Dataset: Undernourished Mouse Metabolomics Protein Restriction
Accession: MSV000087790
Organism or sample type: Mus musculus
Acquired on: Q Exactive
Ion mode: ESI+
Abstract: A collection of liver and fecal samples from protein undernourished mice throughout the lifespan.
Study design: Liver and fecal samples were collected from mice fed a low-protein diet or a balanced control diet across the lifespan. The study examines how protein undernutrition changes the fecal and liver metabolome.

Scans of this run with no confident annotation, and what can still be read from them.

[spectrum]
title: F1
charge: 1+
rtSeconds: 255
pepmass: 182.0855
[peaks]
* [112.9687,7%]
* [113.9663,13%]
* [117.9493,5%]
* [136.0786,100%] [C5H14NOS+ loss of CH2O2]
* [164.0740,82%] [C6H14NO2S+ loss of H2O]
-> Ion C6H16NO3S+, likely [M+H]+ of C6H15NO3S; structure open. (p = 0.90)

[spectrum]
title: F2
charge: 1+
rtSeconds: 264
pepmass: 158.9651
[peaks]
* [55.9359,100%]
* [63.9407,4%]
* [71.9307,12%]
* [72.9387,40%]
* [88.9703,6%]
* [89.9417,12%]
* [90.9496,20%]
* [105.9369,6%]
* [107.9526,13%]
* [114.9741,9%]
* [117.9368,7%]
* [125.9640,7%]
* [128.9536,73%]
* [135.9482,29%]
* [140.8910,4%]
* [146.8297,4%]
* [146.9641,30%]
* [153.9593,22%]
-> Likely inorganic or metal-containing ion. (p = 0.80)

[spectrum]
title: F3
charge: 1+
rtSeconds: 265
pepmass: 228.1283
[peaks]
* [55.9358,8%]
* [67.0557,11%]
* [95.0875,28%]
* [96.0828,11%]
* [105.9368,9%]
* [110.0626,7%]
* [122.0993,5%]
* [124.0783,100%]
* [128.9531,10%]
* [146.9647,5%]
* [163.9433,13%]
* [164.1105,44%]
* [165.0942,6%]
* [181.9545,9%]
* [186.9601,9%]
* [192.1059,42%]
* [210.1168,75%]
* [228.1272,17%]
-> Mass differences fit H2O to 210.1168, 2 H2O to 192.1059. No confident formula. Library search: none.

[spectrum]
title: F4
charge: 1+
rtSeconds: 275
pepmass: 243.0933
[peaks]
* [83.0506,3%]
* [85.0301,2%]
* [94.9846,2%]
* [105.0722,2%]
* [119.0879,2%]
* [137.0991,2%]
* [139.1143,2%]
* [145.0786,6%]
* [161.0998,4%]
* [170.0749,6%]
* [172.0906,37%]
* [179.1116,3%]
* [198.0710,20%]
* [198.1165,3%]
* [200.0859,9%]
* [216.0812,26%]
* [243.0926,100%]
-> Mass differences fit HCN to 216.0812, CH3NO to 198.0710. No confident formula. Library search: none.

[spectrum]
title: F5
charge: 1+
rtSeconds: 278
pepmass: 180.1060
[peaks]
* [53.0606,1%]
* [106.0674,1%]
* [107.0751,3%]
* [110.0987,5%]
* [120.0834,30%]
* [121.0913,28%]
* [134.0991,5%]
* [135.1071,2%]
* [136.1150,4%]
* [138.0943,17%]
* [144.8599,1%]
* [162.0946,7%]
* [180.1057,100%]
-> Mass differences fit H2O to 162.0946, C2H2O to 138.0943, CO2 to 136.1150. No confident formula. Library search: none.

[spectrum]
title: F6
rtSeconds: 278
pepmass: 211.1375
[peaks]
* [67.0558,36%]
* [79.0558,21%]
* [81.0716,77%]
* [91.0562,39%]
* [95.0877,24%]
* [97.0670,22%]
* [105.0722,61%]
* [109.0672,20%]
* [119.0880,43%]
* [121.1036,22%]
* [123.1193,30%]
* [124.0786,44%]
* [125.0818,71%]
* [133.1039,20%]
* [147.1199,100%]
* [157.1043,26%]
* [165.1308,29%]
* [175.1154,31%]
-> Mass differences fit 2 H2O to 175.1154, CH2O2 to 165.1308. No confident formula. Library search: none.

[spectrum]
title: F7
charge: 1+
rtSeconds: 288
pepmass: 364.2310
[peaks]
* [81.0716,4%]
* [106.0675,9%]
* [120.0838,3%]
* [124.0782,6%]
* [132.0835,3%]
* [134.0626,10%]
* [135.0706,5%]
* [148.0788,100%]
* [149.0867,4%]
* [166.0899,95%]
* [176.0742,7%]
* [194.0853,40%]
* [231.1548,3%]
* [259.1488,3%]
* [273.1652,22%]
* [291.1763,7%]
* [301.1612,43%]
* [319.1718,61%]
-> Mass differences fit C2H7N to 319.1718. Tentative formulas, best first: C21H34NO2S+ (62% of fragment height). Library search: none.

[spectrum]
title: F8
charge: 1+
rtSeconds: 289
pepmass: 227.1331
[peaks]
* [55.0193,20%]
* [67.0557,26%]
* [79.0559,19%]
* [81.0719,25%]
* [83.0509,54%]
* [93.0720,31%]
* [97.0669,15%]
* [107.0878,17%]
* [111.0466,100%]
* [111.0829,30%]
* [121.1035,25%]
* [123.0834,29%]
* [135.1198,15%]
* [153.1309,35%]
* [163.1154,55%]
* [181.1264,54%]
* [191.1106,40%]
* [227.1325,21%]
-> Mass differences fit CH2O2 to 181.1264. No confident formula. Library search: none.
